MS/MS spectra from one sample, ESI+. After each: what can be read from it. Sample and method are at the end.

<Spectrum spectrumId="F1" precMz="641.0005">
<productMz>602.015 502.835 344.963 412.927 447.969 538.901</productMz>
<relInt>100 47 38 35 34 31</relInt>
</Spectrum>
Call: Reads as inorganic or metal-containing ion. Confidence 0.65. Eluted at 1.0 min.

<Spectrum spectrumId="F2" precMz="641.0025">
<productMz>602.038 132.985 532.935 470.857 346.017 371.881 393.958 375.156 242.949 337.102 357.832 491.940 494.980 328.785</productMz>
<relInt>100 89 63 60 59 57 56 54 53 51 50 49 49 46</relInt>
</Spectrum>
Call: Reads as inorganic or metal-containing ion. Confidence 0.65. Eluted at 1.9 min.

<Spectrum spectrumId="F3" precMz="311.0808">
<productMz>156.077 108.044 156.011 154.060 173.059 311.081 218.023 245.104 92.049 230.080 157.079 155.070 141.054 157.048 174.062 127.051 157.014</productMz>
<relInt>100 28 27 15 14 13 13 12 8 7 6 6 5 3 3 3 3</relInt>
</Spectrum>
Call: [M+H]+ of C12H14N4O4S, probably Sulfadimethoxine, COc1cc(NS(=O)(=O)c2ccc(N)cc2)nc(OC)n1. Confidence 0.78. Eluted at 3.8 min.
Candidates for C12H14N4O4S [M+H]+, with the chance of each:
  Sulfadimethoxine, COc1cc(NS(=O)(=O)c2ccc(N)cc2)nc(OC)n1 (0.78)
  sulphamoprine, COc1cc(OC)nc(NS(=O)(=O)c2ccc(N)cc2)n1 (0.09)
  Sulfadoxine, COc1ncnc(NS(=O)(=O)c2ccc(N)cc2)c1OC (0.05)
  something else (0.08)
Fragment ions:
  92.049: C6H6N+ (piece *c1ccc(N)cc1)
  108.044: C6H6NO+
  141.054: C7H9O3+
  154.060: C6H8N3O2+ (piece *Nc1cc(OC)nc(OC)n1)
  155.070: C8H11O3+
  156.011: C6H6NO2S+ (piece *S(=O)(=O)c1ccc(N)cc1)
  156.077: C6H10N3O2+ (piece *Nc1cc(OC)nc(OC)n1)
  218.023: C6H8N3O4S+ (piece *S(=O)(=O)Nc1cc(OC)nc(OC)n1)
  245.104: C12H13N4O2+ (loss of H2O2S)
  311.081: C12H15N4O4S+ (precursor)

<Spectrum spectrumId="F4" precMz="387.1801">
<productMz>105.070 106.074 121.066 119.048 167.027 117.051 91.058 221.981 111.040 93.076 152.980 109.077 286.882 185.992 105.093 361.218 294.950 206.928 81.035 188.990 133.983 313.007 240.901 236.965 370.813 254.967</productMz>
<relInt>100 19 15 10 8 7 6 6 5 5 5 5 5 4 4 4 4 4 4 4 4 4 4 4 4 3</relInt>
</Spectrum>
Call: C22H27O6+; most likely C22H26O6 as [M+H]+. No structure assigned. A better scan would help confirm this. Confidence 0.74. Eluted at 5.2 min.
Candidates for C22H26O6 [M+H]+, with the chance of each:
  Cc1ccc(C2OC3COC(c4ccc(C)cc4)OC3C(C(O)CO)O2)cc1 (0.33)
  something else (0.67)
Fragment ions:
  105.070: C8H9+
  119.048: C8H7O+

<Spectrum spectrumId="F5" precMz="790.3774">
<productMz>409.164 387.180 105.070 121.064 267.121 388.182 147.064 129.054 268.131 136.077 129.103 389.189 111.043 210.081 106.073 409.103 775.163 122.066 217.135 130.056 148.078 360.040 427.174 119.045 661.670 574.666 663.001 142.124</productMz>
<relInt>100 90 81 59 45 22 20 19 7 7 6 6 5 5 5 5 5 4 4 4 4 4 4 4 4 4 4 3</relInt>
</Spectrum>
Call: Tentative composition C44H56NO12+. This ion alone may not settle the call. Confidence 0.66. Eluted at 5.3 min.
Fragment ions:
  105.070: C8H9+
  111.043: C6H7O2+
  121.064: C8H9O+
  129.054: C6H9O3+
  147.064: C6H11O4+
  387.180: C22H27O6+
  389.189: C29H25O+
  409.164: C24H25O6+

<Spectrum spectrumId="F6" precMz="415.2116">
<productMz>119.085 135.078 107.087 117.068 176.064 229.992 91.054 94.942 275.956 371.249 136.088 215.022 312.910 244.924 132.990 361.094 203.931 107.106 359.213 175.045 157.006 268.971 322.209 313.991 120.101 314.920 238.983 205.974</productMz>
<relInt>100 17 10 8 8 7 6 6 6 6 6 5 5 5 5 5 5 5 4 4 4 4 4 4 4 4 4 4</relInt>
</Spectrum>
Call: Tentative composition C24H31O6+. Confidence 0.55. Eluted at 5.7 min.
Candidates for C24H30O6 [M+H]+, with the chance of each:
  Dimethyldibenzylidene sorbitol, Cc1ccc(C2OC3COC(c4ccc(C)c(C)c4)OC3C(C(O)CO)O2)cc1C (0.15)
  CCc1ccc(C2OC3COC(c4ccc(CC)cc4)OC3C(C(O)CO)O2)cc1 (0.07)
  something else (0.78)
Fragment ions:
  91.054: C7H7+
  119.085: C9H11+

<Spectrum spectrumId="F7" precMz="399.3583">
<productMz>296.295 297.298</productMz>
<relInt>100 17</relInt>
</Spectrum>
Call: Likely pendecamaine, CCCCCCCCCCCCCCCC(=O)NCCC[N+](C)(C)CC(=O)[O-] or a close isomer (C23H46N2O3, [M+H]+). Class: Carboxylic acids and derivatives. Confidence 0.80. Eluted at 6.5 min.
Candidates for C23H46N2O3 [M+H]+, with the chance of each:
  pendecamaine, CCCCCCCCCCCCCCCC(=O)NCCC[N+](C)(C)CC(=O)[O-] (0.80)
  something else (0.20)
Fragment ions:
  296.295: C19H38NO+

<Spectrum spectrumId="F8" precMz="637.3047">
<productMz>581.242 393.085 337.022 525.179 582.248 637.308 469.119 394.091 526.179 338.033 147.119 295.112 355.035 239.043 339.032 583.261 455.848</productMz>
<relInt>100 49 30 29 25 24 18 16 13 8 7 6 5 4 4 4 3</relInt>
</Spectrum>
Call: Tentative composition C33H51O8P2+. Confidence 0.58. Eluted at 8.1 min.
Candidates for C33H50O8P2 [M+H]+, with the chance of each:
  CC(C)(C)c1ccc(OP2(=O)OCC3(CO2)COP(=O)(Oc2ccc(C(C)(C)C)cc2C(C)(C)C)OC3)c(C(C)(C)C)c1 (0.47)
  something else (0.53)
Fragment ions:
  295.112: C22H15O+
  337.022: C11H15O8P2+
  393.085: C15H23O8P2+
  469.119: C21H27O8P2+
  525.179: C25H35O8P2+
  581.242: C29H43O8P2+ (loss of C4H8)
  637.308: C33H51O8P2+ (precursor)

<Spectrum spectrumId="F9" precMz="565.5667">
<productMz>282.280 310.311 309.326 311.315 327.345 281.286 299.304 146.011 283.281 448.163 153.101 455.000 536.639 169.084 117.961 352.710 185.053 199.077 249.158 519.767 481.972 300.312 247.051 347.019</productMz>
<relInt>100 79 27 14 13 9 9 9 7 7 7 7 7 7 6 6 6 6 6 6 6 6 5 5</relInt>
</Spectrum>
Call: Tentative composition C36H73N2O2+. Confidence 0.80. Eluted at 8.8 min.
Candidates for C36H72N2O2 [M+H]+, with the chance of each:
  N-[2-(hexadecanoylamino)ethyl]octadecanamide, CCCCCCCCCCCCCCCCCC(=O)NCCNC(=O)CCCCCCCCCCCCCCC (0.13)
  N-[4-(hexadecanoylamino)butyl]hexadecanamide, CCCCCCCCCCCCCCCC(=O)NCCCCNC(=O)CCCCCCCCCCCCCCC (0.05)
  something else (0.82)
Fragment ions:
  282.280: C18H36NO+
  299.304: C18H39N2O+
  309.326: C20H41N2+
  310.311: C20H40NO+

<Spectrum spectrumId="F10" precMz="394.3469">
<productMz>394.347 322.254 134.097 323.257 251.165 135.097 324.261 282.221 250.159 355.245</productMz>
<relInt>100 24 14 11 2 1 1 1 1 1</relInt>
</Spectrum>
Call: [M+H]+ of C28H43N, probably DODPA, CC(C)(C)CC(C)(C)c1ccc(Nc2ccc(C(C)(C)CC(C)(C)C)cc2)cc1. Class: Benzene and substituted derivatives. A better scan would help confirm this. Confidence 0.72. Eluted at 9.7 min.
Candidates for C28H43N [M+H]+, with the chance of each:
  DODPA, CC(C)(C)CC(C)(C)c1ccc(Nc2ccc(C(C)(C)CC(C)(C)C)cc2)cc1 (0.72)
  CCC(C)CC(C)(C)c1ccc(Nc2ccc(C(C)(C)CC(C)(C)C)cc2)cc1 (0.05)
  something else (0.23)
Fragment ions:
  134.097: C9H12N+
  282.221: C20H28N+ (piece *c1ccc(Nc2ccc(C(C)(C)CC(C)(C)C)cc2)cc1)
  322.254: C23H32N+ (piece *C(C)(C)c1ccc(Nc2ccc(C(C)(C)CC(C)(C)C)cc2)cc1)
  394.347: C28H44N+ (precursor)

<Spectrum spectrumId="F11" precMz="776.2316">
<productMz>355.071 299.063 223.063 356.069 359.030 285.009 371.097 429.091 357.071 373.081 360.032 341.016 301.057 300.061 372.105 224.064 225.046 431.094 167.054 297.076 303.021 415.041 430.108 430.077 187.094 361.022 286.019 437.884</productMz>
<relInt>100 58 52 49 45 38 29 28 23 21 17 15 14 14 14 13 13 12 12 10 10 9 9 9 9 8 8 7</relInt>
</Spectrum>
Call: Reads as siloxane background ion. Confidence 0.95. Eluted at 9.7 min.

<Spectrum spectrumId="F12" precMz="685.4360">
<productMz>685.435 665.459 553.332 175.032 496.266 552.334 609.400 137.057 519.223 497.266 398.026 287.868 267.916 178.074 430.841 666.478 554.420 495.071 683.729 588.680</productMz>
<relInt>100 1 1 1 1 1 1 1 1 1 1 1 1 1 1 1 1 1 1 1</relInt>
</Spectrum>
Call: Tentative composition C42H63NaO4P+. This ion alone may not settle the call. Eluted at 10.8 min.

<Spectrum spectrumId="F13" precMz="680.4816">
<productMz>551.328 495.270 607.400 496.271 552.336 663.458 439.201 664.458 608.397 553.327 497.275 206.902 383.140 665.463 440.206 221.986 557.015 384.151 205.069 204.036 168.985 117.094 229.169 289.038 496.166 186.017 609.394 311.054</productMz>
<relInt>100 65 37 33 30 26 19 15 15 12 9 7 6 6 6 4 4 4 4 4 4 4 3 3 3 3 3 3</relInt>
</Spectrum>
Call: [M+NH4]+ of C42H63O4P, probably Tris(2,4-di-tert-butylphenyl)phosphate, CC(C)(C)c1ccc(OP(=O)(Oc2ccc(C(C)(C)C)cc2C(C)(C)C)Oc2ccc(C(C)(C)C)cc2C(C)(C)C)c(C(C)(C)C)c1. Class: Organic phosphoric acids and derivatives. Confidence 0.79. Eluted at 10.8 min.
Candidates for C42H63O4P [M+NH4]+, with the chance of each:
  Tris(2,4-di-tert-butylphenyl)phosphate, CC(C)(C)c1ccc(OP(=O)(Oc2ccc(C(C)(C)C)cc2C(C)(C)C)Oc2ccc(C(C)(C)C)cc2C(C)(C)C)c(C(C)(C)C)c1 (0.79)
  something else (0.21)
Fragment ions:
  383.140: C22H24O4P+
  439.201: C26H32O4P+
  496.271: C30H41O4P+•
  551.328: C34H48O4P+
  552.336: C34H49O4P+•
  608.397: C38H57O4P+•
  664.458: C42H65O4P+•

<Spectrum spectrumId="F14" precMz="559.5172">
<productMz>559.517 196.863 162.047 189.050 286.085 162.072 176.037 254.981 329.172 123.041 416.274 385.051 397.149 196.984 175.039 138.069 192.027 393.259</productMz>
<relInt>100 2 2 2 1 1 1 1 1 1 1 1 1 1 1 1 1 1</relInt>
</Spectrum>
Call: Composition C34H68N2NaO2+; not identified further. This ion alone may not settle the call. Eluted at 11.1 min.

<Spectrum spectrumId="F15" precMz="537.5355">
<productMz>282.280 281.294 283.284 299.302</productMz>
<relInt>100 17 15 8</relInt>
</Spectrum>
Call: C34H69N2O2+; most likely C34H68N2O2 as [M+H]+. No structure assigned. A better scan would help confirm this. Confidence 0.93. Eluted at 11.2 min.
Candidates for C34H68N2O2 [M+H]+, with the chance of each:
  N-[2-(hexadecanoylamino)ethyl]hexadecanamide, CCCCCCCCCCCCCCCC(=O)NCCNC(=O)CCCCCCCCCCCCCCC (0.45)
  something else (0.55)
Fragment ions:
  281.294: C18H37N2+
  282.280: C18H36NO+

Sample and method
Instrument: impact
This injection: run type: blank; method: C18 RP-UHPLC, Bruker Maxis Impact, positive ESI
Title: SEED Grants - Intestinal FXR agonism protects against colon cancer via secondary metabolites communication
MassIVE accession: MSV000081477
